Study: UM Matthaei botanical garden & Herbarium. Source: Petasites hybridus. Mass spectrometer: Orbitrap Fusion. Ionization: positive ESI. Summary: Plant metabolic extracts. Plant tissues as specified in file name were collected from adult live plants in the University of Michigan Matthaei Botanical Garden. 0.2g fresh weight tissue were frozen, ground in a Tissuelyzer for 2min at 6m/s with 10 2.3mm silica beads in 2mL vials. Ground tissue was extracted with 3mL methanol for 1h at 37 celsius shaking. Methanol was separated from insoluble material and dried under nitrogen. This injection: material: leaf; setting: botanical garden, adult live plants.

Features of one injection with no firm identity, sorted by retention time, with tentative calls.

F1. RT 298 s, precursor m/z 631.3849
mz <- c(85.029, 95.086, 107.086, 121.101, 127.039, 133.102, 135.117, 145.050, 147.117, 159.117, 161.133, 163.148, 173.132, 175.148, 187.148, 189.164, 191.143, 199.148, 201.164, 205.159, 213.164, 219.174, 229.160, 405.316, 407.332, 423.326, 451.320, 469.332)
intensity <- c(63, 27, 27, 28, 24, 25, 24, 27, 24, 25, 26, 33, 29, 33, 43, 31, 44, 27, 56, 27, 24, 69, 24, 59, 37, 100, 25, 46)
ann <- c("C4H5O2+", "C7H11+", "C8H11+", "C9H13+", "C6H7O3+", "C10H13+", "C10H15+", "C6H9O4+", "C11H15+", "C12H15+", "C12H17+", "C12H19+", "C13H17+", "C13H19+", "C14H19+", "C14H21+", "C13H19O+", "C15H19+", "C15H21+", "C14H21O+", "C16H21+", "C15H23O+", "C16H21O+", "C29H41O+", "C29H43O+", "C29H43O2+", "C30H43O3+", "C30H45O4+")
Likely formula C36H54O9 ([M+H]+, ion C36H55O9+).

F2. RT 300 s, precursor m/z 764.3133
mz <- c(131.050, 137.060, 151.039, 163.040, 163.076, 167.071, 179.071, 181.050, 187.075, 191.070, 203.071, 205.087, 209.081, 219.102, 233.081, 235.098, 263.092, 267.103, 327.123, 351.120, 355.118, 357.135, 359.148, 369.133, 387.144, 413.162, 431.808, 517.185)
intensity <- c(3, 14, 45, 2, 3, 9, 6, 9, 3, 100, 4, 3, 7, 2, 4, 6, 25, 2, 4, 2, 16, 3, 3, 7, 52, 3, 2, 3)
ann <- c(NA, "C8H9O2+", "C8H7O3+", NA, NA, "C9H11O3+", "C10H11O3+", "C9H9O4+", NA, "C11H11O3+", NA, NA, "C11H13O4+", NA, NA, "C13H15O4+", "C14H15O5+", NA, NA, NA, "C20H19O6+", NA, NA, "C21H21O6+", "C21H23O7+", NA, NA, NA)
Tentatively COc1cc(C2OC(c3cc(OC)c(OC(CO)C(O)c4ccc(OC5OC(CO)C(O)C(O)C5O)c(OC)c4)c(OC)c3)C3COCC23)ccc1O or a related isomer (C37H46O16, [M+NH4]+). Class: Lignan glycosides.

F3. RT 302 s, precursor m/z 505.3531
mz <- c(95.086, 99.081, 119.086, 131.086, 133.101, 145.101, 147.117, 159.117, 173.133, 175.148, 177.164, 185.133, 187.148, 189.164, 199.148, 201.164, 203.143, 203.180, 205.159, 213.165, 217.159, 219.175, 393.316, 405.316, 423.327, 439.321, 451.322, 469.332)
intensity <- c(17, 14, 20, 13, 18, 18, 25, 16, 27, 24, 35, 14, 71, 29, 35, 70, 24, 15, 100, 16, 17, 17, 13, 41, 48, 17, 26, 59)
ann <- c("C7H11+", "C6H11O+", "C9H11+", "C10H11+", "C10H13+", "C11H13+", "C11H15+", "C12H15+", "C13H17+", "C13H19+", "C13H21+", "C14H17+", "C14H19+", "C14H21+", "C15H19+", "C15H21+", "C14H19O+", "C15H23+", "C14H21O+", "C16H21+", "C15H21O+", "C15H23O+", "C28H41O+", "C29H41O+", "C29H43O2+ loss of CH6O4", "C29H43O3+ loss of CH6O3", "C30H43O3+ loss of 3 H2O", "C30H45O4+ loss of 2 H2O")
Tentatively Arjungenin, CC1(C)CCC2(C(=O)O)CCC3(C)C(=CCC4C5(C)CC(O)C(O)C(C)(CO)C5CCC43C)C2C1O or a related isomer (C30H48O6, [M+H]+). Class: Prenol lipids.
Ranked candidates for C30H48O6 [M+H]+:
Myrianthic acid, CC1CCC2(C(=O)O)CCC3(C)C(=CCC4C5(C)CC(O)C(O)C(C)(CO)C5CCC43C)C2C1(C)O: 0.15
Arjungenin, CC1(C)CCC2(C(=O)O)CCC3(C)C(=CCC4C5(C)CC(O)C(O)C(C)(CO)C5CCC43C)C2C1O: 0.10
1,2,3,19-Tetrahydroxyurs-12-en-28-oic acid, CC1CCC2(C(=O)O)CCC3(C)C(=CCC4C5(C)C(O)C(O)C(O)C(C)(C)C5CCC43C)C2C1(C)O: 0.04
other: 0.71

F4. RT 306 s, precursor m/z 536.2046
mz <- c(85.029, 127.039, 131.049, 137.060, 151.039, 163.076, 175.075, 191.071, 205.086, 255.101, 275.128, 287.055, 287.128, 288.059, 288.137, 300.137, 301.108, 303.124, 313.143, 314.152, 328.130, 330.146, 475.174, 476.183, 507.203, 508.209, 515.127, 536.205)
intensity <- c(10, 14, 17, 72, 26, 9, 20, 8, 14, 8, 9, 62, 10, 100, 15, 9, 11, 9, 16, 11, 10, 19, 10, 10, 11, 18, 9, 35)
Mass differences fit CO to 508.209. Fragments with one fitting formula: 127.039 C6H7O3+, 85.029 C4H5O2+. Tentative formulas, best first: C26H35NO9P+, score 0.16. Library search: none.

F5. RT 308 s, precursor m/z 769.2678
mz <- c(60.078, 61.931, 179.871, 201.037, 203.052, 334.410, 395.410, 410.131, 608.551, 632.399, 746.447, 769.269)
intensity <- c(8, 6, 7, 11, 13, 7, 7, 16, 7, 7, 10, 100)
The ion is C37H46NaO16+. This scan alone may not settle the call.

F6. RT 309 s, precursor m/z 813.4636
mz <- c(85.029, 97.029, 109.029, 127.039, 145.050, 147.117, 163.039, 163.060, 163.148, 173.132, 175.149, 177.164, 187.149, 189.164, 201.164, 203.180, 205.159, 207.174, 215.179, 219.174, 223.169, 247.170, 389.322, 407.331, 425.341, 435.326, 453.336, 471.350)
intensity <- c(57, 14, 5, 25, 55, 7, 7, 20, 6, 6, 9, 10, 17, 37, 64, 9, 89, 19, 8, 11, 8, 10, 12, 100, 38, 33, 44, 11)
ann <- c("C4H5O2+", "C5H5O2+", "C6H5O2+", "C6H7O3+", "C6H9O4+", "C11H15+", "C9H7O3+", "C6H11O5+", "C12H19+", "C13H17+", "C13H19+", "C13H21+", "C14H19+", "C14H21+", "C15H21+", "C15H23+", "C14H21O+", "C14H23O+", "C16H23+", "C15H23O+", "C14H23O2+", "C16H23O2+", "C29H41+", "C29H43O+", "C29H45O2+", "C30H43O2+", "C30H45O3+", "C30H47O4+")
Tentatively CC1(C)CCC2(C(=O)OC3OC(COC4OC(CO)C(O)C(O)C4O)C(O)C(O)C3O)CCC3(C)C(=CCC4C5(C)CC(O)C(O)C(C)(C)C5CCC43C)C2C1O or a related isomer (C42H68O15, [M+H]+). Class: Prenol lipids.

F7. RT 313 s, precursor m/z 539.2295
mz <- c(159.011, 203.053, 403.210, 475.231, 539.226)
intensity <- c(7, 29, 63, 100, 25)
Tentative formulas, best first: C31H39O4S2+, score 0.17. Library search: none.

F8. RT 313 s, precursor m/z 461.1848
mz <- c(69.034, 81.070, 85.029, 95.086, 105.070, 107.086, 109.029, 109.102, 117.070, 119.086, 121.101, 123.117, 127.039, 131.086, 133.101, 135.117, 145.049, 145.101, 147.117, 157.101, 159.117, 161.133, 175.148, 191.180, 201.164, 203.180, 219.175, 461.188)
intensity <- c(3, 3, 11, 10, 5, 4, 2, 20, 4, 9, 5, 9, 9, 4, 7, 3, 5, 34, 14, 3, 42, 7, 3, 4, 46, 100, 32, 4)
ann <- c(NA, NA, "C4H5O2+", "C7H11+", "C8H9+", "C8H11+", NA, "C8H13+", "C9H9+", "C9H11+", "C9H13+", "C9H15+", "C6H7O3+", "C10H11+", "C10H13+", NA, "C6H9O4+", "C11H13+", "C11H15+", NA, "C12H15+", "C12H17+", NA, NA, "C15H21+", "C15H23+", "C15H23O+", "precursor")
Tentative composition C21H33O9S+.

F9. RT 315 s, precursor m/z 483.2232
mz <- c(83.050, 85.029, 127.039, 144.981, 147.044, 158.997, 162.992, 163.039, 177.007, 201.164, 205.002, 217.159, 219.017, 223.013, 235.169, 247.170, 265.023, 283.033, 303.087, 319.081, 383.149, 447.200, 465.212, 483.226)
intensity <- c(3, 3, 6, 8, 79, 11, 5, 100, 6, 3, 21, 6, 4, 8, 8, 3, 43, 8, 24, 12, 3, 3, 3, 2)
ann <- c(NA, NA, "C6H7O3+", NA, "C9H7O2+", NA, NA, "C9H7O3+", NA, NA, NA, "C15H21O+", NA, NA, "C15H23O2+", NA, NA, NA, NA, NA, NA, NA, NA, "precursor")
Likely formula C24H34O10 ([M+H]+, ion C24H35O10+). Class: Prenol lipids. This scan alone may not settle the call.

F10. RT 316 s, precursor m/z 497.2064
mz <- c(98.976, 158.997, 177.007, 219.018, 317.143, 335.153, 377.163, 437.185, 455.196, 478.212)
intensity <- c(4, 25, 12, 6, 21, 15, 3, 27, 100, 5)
Mass differences fit C2H2O to 455.196, C2H4O2 to 437.185, C6H10O5 to 335.153, C6H12O6 to 317.143. No formula scored well. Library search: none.

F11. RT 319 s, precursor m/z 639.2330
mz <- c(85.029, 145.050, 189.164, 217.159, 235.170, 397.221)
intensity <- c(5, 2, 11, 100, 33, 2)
Fragments with one fitting formula: 85.029 C4H5O2+. Tentative formulas, best first: C21H44NaO20+, score 0.10. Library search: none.

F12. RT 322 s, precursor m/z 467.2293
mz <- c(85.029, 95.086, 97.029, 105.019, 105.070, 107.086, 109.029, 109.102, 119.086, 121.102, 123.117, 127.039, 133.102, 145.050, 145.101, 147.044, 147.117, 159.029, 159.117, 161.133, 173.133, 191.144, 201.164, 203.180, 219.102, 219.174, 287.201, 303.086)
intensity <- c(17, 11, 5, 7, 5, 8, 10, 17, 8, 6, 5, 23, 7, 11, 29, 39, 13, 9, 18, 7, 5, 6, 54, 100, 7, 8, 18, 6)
ann <- c("C4H5O2+", "C7H11+", "C5H5O2+", "C3H5O4+", "C8H9+", "C8H11+", "C6H5O2+", "C8H13+", "C9H11+", "C9H13+", "C9H15+", "C6H7O3+", "C10H13+", "C6H9O4+", "C11H13+", "C9H7O2+", "C11H15+", "C6H7O5+", "C12H15+", "C12H17+", "C13H17+", "C13H19O+", "C15H21+", "C15H23+", "C13H15O3+", NA, "C19H27O2+", NA)
Tentative composition C24H35O9+. This scan alone may not settle the call.

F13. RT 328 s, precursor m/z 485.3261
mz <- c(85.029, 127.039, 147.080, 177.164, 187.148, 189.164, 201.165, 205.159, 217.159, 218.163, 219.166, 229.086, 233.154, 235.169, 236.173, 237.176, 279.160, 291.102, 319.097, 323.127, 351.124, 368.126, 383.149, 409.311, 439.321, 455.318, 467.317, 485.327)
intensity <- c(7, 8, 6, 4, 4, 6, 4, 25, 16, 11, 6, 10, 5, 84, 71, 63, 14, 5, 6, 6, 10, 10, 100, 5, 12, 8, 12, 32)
The ion is C30H45O5+. Some main peaks are unassigned, so the spectrum may be mixed.

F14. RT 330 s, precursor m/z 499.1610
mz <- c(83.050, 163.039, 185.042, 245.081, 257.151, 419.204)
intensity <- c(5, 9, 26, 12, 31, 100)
ann <- c("C5H7O+", "C9H7O3+", NA, "C14H13O4+", "C15H22NaO2+", "C21H32NaO7+ loss of SO3")
Tentative composition C21H32NaO10S+.

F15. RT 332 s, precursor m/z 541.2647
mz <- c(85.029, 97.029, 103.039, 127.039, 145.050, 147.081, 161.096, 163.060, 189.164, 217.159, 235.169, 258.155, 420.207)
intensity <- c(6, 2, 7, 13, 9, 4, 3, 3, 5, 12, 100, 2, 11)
ann <- c("C4H5O2+", NA, "C4H7O3+", "C6H7O3+", "C6H9O4+", NA, NA, NA, "C14H21+", "C15H21O+", "C15H23O2+", NA, NA)
Likely formula C27H40O11 ([M+H]+, ion C27H41O11+). Class: Saccharolipids.
